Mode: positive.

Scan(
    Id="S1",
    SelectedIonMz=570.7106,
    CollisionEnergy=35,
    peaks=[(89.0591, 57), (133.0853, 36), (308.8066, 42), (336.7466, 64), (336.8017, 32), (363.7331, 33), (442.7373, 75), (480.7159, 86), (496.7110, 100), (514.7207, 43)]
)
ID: Likely inorganic or metal-containing ion. RT = 7.2 min

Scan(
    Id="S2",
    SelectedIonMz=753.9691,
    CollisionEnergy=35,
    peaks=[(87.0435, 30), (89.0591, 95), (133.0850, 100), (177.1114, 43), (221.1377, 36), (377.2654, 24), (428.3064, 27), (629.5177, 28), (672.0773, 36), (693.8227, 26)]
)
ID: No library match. No confident formula. The spectrum may be mixed. RT = 7.4 min

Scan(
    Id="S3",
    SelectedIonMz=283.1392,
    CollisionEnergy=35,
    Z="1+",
    peaks=[(70.0647, 100, "C4H8N+"), (74.1060, 4), (84.0440, 15, "C4H6NO+ loss of C8H13N3O3"), (89.0592, 12, "C4H9O2+ loss of C8H10N4O2"), (94.9943, 4), (98.0432, 4), (115.0860, 34, "C5H11N2O+ loss of C7H8N2O3"), (116.9389, 4), (133.0852, 7, "C6H13O3+ loss of C6H6N4O"), (169.0598, 5, "C7H9N2O3+ loss of C5H10N2O")]
)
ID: Likely formula C12H18N4O4 ([M+H]+, ion C12H19N4O4+). RT = 7.2 min.
Structure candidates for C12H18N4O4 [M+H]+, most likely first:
NC(=O)C1CCCN1C(=O)CNC(=O)C1CCC(=O)N1: 0.21
none of these: 0.79

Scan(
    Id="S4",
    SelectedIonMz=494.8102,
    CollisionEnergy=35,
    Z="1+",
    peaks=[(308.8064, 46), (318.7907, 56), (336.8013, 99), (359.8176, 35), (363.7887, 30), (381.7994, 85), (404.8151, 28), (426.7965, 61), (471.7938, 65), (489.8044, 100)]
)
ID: Likely inorganic or metal-containing ion. RT = 7.2 min

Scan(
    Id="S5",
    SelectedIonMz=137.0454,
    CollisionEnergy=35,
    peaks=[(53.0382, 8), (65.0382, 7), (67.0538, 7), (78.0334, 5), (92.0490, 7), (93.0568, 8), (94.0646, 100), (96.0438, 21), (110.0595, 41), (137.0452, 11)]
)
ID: Likely formula C5H4N4O ([M+H]+, ion C5H5N4O+). The spectrum may be mixed. RT = 7.3 min

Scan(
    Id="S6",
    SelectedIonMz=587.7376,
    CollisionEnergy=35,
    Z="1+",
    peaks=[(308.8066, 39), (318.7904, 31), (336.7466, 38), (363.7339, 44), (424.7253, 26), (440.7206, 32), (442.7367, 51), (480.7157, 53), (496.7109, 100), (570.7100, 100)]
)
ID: Likely inorganic or metal-containing ion. RT = 7.2 min

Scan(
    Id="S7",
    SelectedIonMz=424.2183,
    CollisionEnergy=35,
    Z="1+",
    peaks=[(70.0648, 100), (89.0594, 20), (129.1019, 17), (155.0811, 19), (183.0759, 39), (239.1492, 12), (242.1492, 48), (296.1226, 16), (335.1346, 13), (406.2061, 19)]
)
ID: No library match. No confident formula. Mass differences fit H2O to 406.2061. RT = 7.4 min

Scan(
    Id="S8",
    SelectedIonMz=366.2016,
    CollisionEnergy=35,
    peaks=[(86.0960, 8, "C5H12N+"), (87.0548, 14, "C3H7N2O+"), (101.0036, 8), (120.0802, 54, "C8H10N+"), (149.0407, 9), (162.0905, 16, "C10H12NO+"), (207.1118, 100, "C11H15N2O2+ loss of C7H13NO3"), (233.1291, 8), (235.1066, 20, "C12H15N2O3+ loss of C6H13NO2"), (285.9387, 10)]
)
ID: Likely formula C18H27N3O5 ([M+H]+, ion C18H28N3O5+). RT = 7.4 min.
Structure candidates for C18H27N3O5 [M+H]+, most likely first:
Ser-Phe-Leu, CC(C)CC(NC(=O)C(Cc1ccccc1)NC(=O)C(N)CO)C(=O)O: 0.20
Ser-Phe-Ile, CCC(C)C(NC(=O)C(Cc1ccccc1)NC(=O)C(N)CO)C(=O)O: 0.14
none of these: 0.66

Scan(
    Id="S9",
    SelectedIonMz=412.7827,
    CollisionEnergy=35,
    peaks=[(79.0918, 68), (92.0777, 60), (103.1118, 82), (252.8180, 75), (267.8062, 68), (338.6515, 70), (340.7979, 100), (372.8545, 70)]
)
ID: Likely inorganic or metal-containing ion. RT = 7.4 min

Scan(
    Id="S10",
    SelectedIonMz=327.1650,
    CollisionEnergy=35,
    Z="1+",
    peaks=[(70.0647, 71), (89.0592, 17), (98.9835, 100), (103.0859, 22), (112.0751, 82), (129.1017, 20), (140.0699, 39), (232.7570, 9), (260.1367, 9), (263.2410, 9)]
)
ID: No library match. No confident formula. The spectrum may be mixed. RT = 7.2 min

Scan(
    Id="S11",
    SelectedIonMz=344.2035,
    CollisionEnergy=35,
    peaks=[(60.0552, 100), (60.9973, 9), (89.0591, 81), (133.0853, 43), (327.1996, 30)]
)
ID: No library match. No confident formula. The spectrum may be mixed. RT = 7.3 min

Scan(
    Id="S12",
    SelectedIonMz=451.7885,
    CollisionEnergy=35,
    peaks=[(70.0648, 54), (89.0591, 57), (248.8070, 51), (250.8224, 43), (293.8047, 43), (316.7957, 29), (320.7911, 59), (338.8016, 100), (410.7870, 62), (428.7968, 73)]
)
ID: Likely inorganic or metal-containing ion. The spectrum may be mixed. RT = 7.2 min

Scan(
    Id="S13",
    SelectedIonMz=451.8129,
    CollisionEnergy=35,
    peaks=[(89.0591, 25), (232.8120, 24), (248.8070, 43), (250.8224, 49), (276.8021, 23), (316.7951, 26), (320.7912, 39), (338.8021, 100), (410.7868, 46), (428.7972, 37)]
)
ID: Likely inorganic or metal-containing ion. The spectrum may be mixed. RT = 7.4 min

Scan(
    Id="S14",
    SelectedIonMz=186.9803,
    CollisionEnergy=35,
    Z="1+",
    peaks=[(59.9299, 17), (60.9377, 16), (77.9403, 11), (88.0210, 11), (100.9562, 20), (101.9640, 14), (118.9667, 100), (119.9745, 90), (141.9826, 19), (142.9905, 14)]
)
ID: Likely inorganic or metal-containing ion. RT = 7.2 min

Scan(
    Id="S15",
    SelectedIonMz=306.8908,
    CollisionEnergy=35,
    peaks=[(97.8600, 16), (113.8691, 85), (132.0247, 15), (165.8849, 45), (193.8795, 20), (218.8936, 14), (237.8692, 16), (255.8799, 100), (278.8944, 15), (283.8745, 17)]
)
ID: Likely inorganic or metal-containing ion. The spectrum may be mixed. RT = 7.3 min

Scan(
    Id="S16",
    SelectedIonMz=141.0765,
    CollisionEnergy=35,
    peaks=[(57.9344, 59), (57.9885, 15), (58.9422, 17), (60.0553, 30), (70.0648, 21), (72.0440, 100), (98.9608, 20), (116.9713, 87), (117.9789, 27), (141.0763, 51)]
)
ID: Tentative composition C5H9N4O+. Much of the strong signal is not assigned to this ion. RT = 7.3 min

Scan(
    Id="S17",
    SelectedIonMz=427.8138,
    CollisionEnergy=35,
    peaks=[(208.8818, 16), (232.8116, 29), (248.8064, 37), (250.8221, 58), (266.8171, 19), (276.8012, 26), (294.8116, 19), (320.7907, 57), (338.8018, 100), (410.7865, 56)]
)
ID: Likely inorganic or metal-containing ion. RT = 7.2 min

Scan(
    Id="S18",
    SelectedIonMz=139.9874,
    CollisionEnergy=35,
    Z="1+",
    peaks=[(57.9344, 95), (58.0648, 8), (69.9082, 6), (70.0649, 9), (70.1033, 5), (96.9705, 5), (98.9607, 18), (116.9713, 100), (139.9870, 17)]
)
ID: Likely inorganic or metal-containing ion. RT = 7.2 min

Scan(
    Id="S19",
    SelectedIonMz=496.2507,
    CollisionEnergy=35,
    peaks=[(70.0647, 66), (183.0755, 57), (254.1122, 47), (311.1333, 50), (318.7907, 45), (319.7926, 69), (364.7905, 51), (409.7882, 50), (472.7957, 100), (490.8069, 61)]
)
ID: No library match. No confident formula. The spectrum may be mixed. RT = 7.3 min

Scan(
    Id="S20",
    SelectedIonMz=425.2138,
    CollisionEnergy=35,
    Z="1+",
    peaks=[(70.0647, 100, "C4H8N+"), (115.0859, 65, "C5H11N2O+"), (127.0858, 13, "C6H11N2O+"), (155.0808, 35, "C7H11N2O2+"), (172.1074, 31, "C7H14N3O2+"), (183.0754, 66, "C8H11N2O3+"), (226.1173, 13, "C10H16N3O3+ loss of C8H13N3O3"), (254.1125, 84, "C11H16N3O4+ loss of C7H13N3O2"), (311.1339, 35, "C13H19N4O5+ loss of C5H10N2O"), (384.9992, 10)]
)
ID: Likely formula C18H28N6O6 ([M+H]+, ion C18H29N6O6+). RT = 7.3 min

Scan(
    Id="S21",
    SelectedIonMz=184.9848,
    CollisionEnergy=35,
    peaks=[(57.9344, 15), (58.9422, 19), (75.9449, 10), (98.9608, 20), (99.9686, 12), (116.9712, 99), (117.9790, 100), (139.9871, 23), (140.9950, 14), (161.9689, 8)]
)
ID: Likely inorganic or metal-containing ion. RT = 7.2 min

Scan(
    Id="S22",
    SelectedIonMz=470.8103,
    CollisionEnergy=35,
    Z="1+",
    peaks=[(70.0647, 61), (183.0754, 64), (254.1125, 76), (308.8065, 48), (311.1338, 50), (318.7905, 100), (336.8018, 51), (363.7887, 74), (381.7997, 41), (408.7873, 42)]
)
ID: Likely inorganic or metal-containing ion. RT = 7.2 min

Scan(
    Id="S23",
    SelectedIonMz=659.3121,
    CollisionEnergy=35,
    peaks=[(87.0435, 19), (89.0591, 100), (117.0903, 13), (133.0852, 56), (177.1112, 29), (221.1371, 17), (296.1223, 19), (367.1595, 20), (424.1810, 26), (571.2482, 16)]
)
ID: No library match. No confident formula. The spectrum may be mixed. RT = 7.2 min

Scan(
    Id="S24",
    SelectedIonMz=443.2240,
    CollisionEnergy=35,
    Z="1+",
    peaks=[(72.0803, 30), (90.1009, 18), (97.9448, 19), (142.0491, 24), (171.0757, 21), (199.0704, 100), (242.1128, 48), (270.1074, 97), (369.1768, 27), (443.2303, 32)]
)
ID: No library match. No confident formula. RT = 7.4 min

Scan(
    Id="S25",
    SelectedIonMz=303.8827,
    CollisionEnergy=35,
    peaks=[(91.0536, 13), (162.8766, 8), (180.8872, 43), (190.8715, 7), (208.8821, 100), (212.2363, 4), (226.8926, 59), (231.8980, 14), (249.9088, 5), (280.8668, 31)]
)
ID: Likely inorganic or metal-containing ion. RT = 7.2 min

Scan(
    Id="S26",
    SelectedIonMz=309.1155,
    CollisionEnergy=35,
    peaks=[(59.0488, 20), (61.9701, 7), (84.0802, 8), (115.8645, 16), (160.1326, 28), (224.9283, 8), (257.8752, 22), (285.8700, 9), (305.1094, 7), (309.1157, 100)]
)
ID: Tentative composition C11H18N4NaO5+. This ion alone may not settle the call. RT = 7.3 min

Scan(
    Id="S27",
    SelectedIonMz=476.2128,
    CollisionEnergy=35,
    peaks=[(86.0594, 19, "C4H8NO+"), (89.0591, 71, "C4H9O2+"), (120.0801, 100, "C8H10N+"), (131.0808, 60, "C5H11N2O2+"), (133.0852, 44, "C6H13O3+"), (177.1113, 15, "C8H17O4+"), (199.0704, 13, "C8H11N2O4+"), (318.1435, 31, "C16H20N3O4+ loss of C6H10N2O3"), (346.1386, 12, "C17H20N3O5+ loss of C5H10N2O2"), (459.2784, 21)]
)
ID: Tentative composition C22H30N5O7+. The spectrum may be mixed. RT = 7.4 min

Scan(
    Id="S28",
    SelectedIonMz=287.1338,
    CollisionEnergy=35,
    peaks=[(72.0803, 9, "C4H10N+"), (86.0959, 22, "C5H12N+"), (98.8930, 8), (114.0542, 63, "C5H8NO2+ loss of C6H11N3O3"), (142.0491, 66, "C6H8NO3+ loss of C5H11N3O2"), (162.9069, 8), (171.0755, 27, "C7H11N2O3+ loss of C4H8N2O2"), (199.0703, 100, "C8H11N2O4+ loss of C3H8N2O"), (242.1125, 15, "C10H16N3O4+ loss of CH3NO"), (270.1804, 8)]
)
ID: Tentative composition C11H19N4O5+. Likely class: Carboxylic acids and derivatives. RT = 7.3 min

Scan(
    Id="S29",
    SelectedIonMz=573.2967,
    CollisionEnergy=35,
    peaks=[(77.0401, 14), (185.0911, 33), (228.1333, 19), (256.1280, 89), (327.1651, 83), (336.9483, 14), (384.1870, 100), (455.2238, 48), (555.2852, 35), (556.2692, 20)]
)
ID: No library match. No confident formula. Mass differences fit NH3 to 556.2692, H2O to 555.2852. RT = 7.2 min

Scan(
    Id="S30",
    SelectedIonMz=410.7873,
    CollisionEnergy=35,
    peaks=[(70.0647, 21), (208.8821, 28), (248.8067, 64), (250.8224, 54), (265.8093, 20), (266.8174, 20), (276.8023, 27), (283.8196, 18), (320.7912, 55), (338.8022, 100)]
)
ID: Likely inorganic or metal-containing ion. RT = 7.1 min

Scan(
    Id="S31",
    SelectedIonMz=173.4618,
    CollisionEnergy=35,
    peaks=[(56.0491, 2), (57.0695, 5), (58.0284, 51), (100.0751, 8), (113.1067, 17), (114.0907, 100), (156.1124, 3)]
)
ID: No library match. No confident formula. The spectrum may be mixed. RT = 7.2 min

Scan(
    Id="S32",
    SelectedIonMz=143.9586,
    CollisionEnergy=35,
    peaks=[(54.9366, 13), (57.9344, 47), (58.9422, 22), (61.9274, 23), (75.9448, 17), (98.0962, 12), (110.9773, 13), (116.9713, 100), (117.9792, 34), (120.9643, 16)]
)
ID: Likely inorganic or metal-containing ion. RT = 7.2 min

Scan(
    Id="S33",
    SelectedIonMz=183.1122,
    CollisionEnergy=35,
    peaks=[(56.9418, 9), (57.0695, 6, "C4H9+ loss of C5H6N2O2"), (68.0490, 7, "C4H6N+ loss of C5H9NO2"), (70.0647, 100, "C4H8N+ loss of C5H7NO2"), (84.0554, 5), (100.0751, 22, "C5H10NO+ loss of C4H5NO"), (113.9630, 26), (141.9855, 16), (165.1018, 5, "C9H13N2O+ loss of H2O"), (183.1120, 6, "C9H15N2O2+ precursor")]
)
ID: Tentative composition C9H15N2O2+. RT = 7.2 min

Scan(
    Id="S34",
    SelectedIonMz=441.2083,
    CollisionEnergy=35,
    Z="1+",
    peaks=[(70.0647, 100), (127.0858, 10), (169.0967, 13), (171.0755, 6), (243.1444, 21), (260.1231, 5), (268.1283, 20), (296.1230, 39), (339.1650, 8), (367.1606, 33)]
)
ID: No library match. No confident formula. RT = 7.4 min

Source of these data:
Source: Homo sapiens
MS platform: Obitrap ID-X Tribrid
Decomposition stage: Fresh
Time: 2-10 days (fresh, pre-placement)
Method: HILIC, positive ESI, metabolomics
Material: tibial bone
Clinical group: deceased body donor
Title: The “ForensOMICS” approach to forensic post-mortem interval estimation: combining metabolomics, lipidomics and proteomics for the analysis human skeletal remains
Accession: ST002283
